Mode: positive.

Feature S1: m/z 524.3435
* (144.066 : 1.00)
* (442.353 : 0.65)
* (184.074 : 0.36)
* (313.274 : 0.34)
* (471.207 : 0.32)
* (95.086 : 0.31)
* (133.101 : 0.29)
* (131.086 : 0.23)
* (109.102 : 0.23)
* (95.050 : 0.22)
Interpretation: Low-mass fragments fit 144.066 C6H10NO3+, 133.101 C10H13+, 131.086 C10H11+, 109.102 C8H13+, 95.086 C7H11+, 95.050 C6H7O+. Retention time: 10.7 min.

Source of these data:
Source given for the study: environmental samples
Acquired on: Q Exactive
Preparation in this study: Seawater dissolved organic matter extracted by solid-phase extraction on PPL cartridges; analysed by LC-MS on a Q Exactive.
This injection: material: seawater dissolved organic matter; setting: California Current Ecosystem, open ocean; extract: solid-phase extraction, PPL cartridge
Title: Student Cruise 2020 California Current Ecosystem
